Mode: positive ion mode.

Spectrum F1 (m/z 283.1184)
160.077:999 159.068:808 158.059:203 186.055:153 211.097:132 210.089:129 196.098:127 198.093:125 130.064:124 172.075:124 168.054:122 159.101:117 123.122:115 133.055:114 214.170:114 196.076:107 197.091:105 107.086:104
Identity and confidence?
Neutral losses: C6H8O6 to 107.086. Fragments with one fitting formula: 107.086 C8H11+. Ranked ion formulas (unconfirmed): C15H15N4O2+ (72% of fragment height). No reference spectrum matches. RT 330 s.

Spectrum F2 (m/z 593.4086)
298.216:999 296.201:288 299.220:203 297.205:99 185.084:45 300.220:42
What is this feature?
Tentative composition C38H54N2NaO2+. Another ion of the same compound would help confirm this. (p = 0.57). RT 394 s.

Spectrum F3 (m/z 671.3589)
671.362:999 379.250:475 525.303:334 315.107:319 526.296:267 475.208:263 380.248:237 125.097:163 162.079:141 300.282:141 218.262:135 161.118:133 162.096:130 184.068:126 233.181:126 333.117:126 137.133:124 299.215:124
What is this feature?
Neutral losses: C6H10O4 to 525.303. Fragments with one fitting formula: 137.133 C10H17+, 125.097 C8H13O+. Formula: undetermined. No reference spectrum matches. RT 400 s.

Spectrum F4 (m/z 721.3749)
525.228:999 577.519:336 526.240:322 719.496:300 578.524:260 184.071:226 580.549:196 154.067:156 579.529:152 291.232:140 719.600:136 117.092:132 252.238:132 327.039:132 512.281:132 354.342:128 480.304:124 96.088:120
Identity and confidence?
Fragments with one fitting formula: 117.092 C6H13O2+. Formula: undetermined. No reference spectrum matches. RT 439 s.

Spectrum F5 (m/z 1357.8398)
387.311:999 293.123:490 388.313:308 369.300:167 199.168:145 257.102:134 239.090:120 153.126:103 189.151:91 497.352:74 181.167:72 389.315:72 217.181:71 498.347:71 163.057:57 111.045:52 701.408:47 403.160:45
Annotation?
Tentative composition C68H125O26+. (p = 0.75). RT 457 s.
Fragment ions: m/z 111.045 C6H7O2+; m/z 153.126 C10H17O+; m/z 199.168 C12H23O2+; m/z 217.181 C12H25O3+; m/z 239.090 C12H15O5+; m/z 257.102 C12H17O6+; m/z 293.123 C12H21O8+; m/z 369.300 C22H41O4+; m/z 387.311 C22H43O5+; m/z 403.160 C18H27O10+; m/z 497.352 C28H49O7+
Possible structures for C34H62O13 [2M+H]+ (probability): 10% CCCCCCCCCC(CC(=O)OC(CCCCCCC)CC(=O)O)OC1OC(C)C(O)C(O)C1OC1OC(C)C(O)C(O)C1O; 7% CCCCCCCCCC(CC(=O)O)OC(=O)CC(CCCCCCC)OC1OC(C)C(O)C(O)C1OC1OC(C)C(O)C(O)C1O; 83% something else

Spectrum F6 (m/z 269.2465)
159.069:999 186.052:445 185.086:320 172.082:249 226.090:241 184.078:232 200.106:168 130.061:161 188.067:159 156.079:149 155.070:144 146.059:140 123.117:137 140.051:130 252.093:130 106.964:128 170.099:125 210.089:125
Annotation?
Fragments with one fitting formula: 123.117 C9H15+. Formula: undetermined. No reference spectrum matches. RT 570 s.

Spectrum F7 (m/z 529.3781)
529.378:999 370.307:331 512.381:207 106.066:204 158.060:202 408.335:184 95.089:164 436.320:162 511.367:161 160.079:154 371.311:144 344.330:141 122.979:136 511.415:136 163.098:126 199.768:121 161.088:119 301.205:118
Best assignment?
Neutral losses: H2O to 511.367. Fragments with one fitting formula: 106.066 C7H8N+. Formula: undetermined. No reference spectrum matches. RT 572 s.

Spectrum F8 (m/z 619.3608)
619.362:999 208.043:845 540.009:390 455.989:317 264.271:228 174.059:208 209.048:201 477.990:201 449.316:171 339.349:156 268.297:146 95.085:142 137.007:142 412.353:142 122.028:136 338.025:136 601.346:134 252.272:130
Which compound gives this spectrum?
Neutral losses: H2O to 601.346. Fragments with one fitting formula: 95.085 C7H11+. Formula: undetermined. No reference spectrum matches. RT 629 s.

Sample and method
Source given for the study: Homo sapiens
Mass spectrometer: maXis
Preparation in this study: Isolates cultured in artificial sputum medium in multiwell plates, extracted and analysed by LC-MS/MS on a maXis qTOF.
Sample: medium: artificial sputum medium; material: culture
Data set: CF Strains ASM Media
Tags: Cystic Fibrosis, isolates, pathogen
